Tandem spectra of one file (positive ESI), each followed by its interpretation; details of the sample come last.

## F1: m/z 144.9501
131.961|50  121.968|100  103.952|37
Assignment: Reads as inorganic or metal-containing ion. Confidence 0.80. Eluted at 9.4 min.

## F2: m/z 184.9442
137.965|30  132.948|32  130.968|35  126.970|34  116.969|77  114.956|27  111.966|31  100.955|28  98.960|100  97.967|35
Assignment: Reads as inorganic or metal-containing ion. Confidence 0.65. Eluted at 9.4 min.

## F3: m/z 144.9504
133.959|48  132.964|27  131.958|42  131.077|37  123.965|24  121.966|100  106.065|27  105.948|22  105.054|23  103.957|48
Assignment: Reads as inorganic or metal-containing ion. Confidence 0.65. Eluted at 9.1 min.

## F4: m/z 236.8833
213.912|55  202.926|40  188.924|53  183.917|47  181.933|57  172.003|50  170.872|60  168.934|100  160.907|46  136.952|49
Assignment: Reads as inorganic or metal-containing ion. Confidence 0.65. Eluted at 9.6 min.

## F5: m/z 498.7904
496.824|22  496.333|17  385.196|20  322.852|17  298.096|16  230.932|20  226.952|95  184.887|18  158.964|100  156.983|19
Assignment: Reads as inorganic or metal-containing ion. Confidence 0.65. Eluted at 9.2 min.

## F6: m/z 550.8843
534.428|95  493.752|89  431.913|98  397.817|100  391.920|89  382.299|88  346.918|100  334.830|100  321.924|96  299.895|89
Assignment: Reads as inorganic or metal-containing ion. Confidence 0.65. Eluted at 9.5 min.

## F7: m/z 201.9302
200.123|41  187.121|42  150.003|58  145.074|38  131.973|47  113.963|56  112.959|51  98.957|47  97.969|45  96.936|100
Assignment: Reads as inorganic or metal-containing ion. Confidence 0.65. Eluted at 9.7 min.

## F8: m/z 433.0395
361.291|54  318.898|52  274.088|80[C15H16NO2S+]  238.066|76  176.080|60  176.046|100[C7H11ClNO2+]  174.055|78[C10H8NO2+]  140.067|49  113.032|50  104.054|50[C4H10NS+]
Assignment: Tentatively Clometocillin, COC(C(=O)NC1C(=O)N2C1SC(C)(C)C2C(=O)O)c1ccc(Cl)c(Cl)c1 or a related isomer (C17H18Cl2N2O5S, [M+H]+). A better scan would help confirm this. Confidence 0.67. Eluted at 3.5 min.
Candidates for C17H18Cl2N2O5S [M+H]+, with the chance of each: Clometocillin, COC(C(=O)NC1C(=O)N2C1SC(C)(C)C2C(=O)O)c1ccc(Cl)c(Cl)c1, p=67%; none of these, p=33%

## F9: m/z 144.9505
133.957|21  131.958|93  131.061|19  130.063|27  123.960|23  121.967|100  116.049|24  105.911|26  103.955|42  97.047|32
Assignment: Reads as inorganic or metal-containing ion. Confidence 0.80. Eluted at 8.5 min.

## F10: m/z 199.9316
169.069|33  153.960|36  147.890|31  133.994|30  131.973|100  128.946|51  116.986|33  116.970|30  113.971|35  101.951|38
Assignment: Reads as inorganic or metal-containing ion. Confidence 0.65. Eluted at 9.7 min.

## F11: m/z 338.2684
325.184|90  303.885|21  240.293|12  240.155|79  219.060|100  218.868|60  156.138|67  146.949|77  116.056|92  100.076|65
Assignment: Tentative composition C20H36NO3+. Some main peaks are unassigned, so the spectrum may be mixed. Eluted at 7.9 min.

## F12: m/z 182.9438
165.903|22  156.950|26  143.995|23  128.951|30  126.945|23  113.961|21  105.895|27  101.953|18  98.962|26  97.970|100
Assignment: Reads as inorganic or metal-containing ion. Confidence 0.65. Eluted at 9.6 min.

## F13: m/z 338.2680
135.118|47[C10H15+]  128.107|48  125.095|52[C8H13O+]  121.099|67  114.091|100  111.078|52  109.100|90[C8H13+]  107.085|56[C8H11+]  100.076|55  97.064|73[C6H9O+]
Assignment: Tentative composition C20H36NO3+. Confidence 0.84. Eluted at 8.3 min.

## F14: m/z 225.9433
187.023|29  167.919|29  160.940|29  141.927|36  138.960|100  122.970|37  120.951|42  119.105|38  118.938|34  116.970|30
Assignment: Reads as inorganic or metal-containing ion. Confidence 0.65. Eluted at 9.8 min.

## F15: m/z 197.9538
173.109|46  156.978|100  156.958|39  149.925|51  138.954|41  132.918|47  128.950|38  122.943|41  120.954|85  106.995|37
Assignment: Reads as inorganic or metal-containing ion. Confidence 0.65. Eluted at 9.8 min.

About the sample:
Instrument: maXis
Method: Bruker maXis qTOF, C18, positive ESI, data-dependent MS/MS
Extract: methanol
Run type: standard
Material: 5-(3-Furan-2-yl-acryloyl)-2,2-dimethyl-4,6-dioxo-cyclohexanecarboxylic acid methyl ester
Project: Pretwick Phytochemical Library (NIH)
Accession: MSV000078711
